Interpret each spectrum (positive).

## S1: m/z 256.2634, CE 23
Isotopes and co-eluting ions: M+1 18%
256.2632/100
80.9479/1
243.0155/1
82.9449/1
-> Tentative composition C16H34NO+. A better scan would help confirm this. Eluted at 1.8 min.

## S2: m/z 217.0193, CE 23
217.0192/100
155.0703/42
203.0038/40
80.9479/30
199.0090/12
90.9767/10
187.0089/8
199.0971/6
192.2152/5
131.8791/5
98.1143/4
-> Not annotated. The spectrum may be mixed. Eluted at 1.8 min.

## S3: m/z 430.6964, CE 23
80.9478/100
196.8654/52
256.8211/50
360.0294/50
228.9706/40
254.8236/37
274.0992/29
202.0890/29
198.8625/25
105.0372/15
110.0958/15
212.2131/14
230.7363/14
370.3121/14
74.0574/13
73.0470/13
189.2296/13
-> Likely inorganic or metal-containing ion. Eluted at 1.6 min.

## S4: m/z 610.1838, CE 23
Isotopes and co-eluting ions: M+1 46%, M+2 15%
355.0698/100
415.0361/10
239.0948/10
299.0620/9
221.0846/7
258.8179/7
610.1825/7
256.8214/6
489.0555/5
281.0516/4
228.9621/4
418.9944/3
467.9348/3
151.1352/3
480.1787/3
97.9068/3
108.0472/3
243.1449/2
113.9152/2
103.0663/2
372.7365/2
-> Likely siloxane background ion. Eluted at 1.7 min.

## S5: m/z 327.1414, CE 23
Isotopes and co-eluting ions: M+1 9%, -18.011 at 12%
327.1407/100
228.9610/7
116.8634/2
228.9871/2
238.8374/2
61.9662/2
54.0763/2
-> The ion is C14H24NaO7+. A better scan would help confirm this. Eluted at 1.9 min.

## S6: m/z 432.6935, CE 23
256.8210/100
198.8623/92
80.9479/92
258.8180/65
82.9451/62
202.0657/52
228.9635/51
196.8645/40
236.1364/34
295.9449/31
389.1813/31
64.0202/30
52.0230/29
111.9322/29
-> Likely inorganic or metal-containing ion. Eluted at 1.7 min.

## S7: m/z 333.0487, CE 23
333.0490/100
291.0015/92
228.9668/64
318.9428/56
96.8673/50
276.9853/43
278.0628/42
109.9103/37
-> Likely inorganic or metal-containing ion. The spectrum may be mixed. Eluted at 1.9 min.

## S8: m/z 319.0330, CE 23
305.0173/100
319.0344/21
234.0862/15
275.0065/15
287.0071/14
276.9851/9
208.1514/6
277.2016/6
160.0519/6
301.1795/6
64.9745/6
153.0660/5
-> Candidate ion formulas, none certain: C8H15O11S+ (53% of fragment height). The spectrum may be mixed. Eluted at 1.9 min.

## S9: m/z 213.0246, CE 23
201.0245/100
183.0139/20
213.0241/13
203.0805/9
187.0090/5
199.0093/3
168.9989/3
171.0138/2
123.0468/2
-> Mass differences fit CH2O to 183.0139. Candidate ion formulas, none certain: C6H13O4S2+ (84% of fragment height); C9H10ClN2S+ (54% of fragment height). The first would be C6H12O4S2 as [M+H]+. Assuming C6H13O4S2+: fragments: 187.0090 C4H11O4S2+, 183.0139 C5H11O3S2+. Eluted at 1.7 min.

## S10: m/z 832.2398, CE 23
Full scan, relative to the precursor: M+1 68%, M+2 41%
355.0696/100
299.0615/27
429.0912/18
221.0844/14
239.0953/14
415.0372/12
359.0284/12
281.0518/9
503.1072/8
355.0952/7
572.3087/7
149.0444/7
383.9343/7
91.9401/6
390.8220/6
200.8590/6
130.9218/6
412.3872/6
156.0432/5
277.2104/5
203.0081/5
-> Likely siloxane background ion. Eluted at 1.9 min.

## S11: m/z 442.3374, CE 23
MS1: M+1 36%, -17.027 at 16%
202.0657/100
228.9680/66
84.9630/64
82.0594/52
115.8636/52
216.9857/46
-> Tentative composition C21H48NO8+. A better scan would help confirm this. Eluted at 1.9 min.

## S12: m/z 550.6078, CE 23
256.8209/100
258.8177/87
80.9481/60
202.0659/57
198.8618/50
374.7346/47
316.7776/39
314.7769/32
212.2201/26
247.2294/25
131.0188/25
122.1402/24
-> Likely inorganic or metal-containing ion. Eluted at 1.6 min.

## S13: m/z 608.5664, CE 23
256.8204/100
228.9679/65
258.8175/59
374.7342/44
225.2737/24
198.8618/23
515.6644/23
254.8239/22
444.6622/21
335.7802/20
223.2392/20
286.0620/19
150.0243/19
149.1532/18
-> Likely inorganic or metal-containing ion. Eluted at 1.8 min.

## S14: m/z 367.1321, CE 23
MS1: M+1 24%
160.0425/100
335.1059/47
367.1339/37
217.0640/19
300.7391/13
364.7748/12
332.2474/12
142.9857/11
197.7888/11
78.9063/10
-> Tentatively COC(=O)C(NC(=O)Cc1ccccc1)C1NC(C(=O)O)C(C)(C)S1 (C17H22N2O5S, [M+H]+). A better scan would help confirm this. Eluted at 1.6 min.
Possible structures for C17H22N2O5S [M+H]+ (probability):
  COC(=O)C(NC(=O)Cc1ccccc1)C1NC(C(=O)O)C(C)(C)S1: 70%
  none of these: 30%
Peak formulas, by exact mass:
  142.9857 C4HNO5+•
  160.0425 C6H10NO2S+
  335.1059 C16H19N2O4S+
  367.1339 precursor

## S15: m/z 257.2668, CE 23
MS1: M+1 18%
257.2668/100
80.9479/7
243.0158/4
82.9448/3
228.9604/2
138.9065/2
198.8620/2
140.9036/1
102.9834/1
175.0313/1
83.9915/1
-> Likely inorganic or metal-containing ion. Eluted at 1.6 min.

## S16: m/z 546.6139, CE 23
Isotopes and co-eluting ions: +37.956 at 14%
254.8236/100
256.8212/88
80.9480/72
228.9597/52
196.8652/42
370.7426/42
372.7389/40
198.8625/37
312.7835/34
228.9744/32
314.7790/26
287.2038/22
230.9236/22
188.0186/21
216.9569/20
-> Likely inorganic or metal-containing ion. Eluted at 1.5 min.

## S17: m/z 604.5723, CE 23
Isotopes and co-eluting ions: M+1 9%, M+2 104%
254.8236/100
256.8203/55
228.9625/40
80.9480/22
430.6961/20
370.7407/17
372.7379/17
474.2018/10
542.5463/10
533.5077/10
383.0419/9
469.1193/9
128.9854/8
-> Likely inorganic or metal-containing ion. Eluted at 1.6 min.

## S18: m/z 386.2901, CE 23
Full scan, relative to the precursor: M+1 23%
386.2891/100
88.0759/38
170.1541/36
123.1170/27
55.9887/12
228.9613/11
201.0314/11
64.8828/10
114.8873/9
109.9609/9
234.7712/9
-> Tentative composition C21H40NO5+. Eluted at 1.7 min.
Possible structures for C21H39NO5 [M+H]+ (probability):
  COC(=O)CCCCCCCCC(=O)OC1CC(C)(C)N(OC)C(C)(C)C1: 20%
  CCC1OC(=O)C(C)CC(C)CC2(C)CC(CN(C)C(C)C(O)C1(C)O)O2: 5%
  none of these: 75%
Peak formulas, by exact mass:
  88.0759 C4H10NO+
  123.1170 C9H15+
  170.1541 C10H20NO+
  386.2891 precursor

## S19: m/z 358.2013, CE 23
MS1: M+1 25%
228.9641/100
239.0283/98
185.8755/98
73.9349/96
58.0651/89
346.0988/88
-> Tentative composition C21H28NO4+. A better scan would help confirm this. Eluted at 1.7 min.

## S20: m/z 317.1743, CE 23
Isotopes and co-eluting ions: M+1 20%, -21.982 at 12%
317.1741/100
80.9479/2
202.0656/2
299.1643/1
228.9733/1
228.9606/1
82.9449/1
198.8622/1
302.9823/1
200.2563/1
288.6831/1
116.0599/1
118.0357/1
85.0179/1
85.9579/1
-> The ion is C19H25O4+. A better scan would help confirm this. Eluted at 1.7 min.

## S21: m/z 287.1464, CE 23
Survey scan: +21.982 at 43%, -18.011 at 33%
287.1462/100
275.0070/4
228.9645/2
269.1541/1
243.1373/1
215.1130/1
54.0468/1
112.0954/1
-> Tentative composition C12H24NaO6+. A better scan would help confirm this. Eluted at 1.7 min.

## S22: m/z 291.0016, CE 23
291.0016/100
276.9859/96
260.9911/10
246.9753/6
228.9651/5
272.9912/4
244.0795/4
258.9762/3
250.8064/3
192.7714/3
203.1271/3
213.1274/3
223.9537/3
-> Likely inorganic or metal-containing ion. Eluted at 1.8 min.

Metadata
Source: Homo sapiens
Acquired on: Thermo Orbitrap Exploris 240
Preparation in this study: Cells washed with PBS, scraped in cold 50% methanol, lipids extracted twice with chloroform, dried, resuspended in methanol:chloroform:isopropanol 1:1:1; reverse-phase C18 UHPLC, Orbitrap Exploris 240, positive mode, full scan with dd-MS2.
Sample: strain: HFF-hTERT fibroblasts; time: 24 hours post infection; material: cultured fibroblast cells; treatment: mock infection; sample source: Primary human fibroblast cells (HFF)
Title: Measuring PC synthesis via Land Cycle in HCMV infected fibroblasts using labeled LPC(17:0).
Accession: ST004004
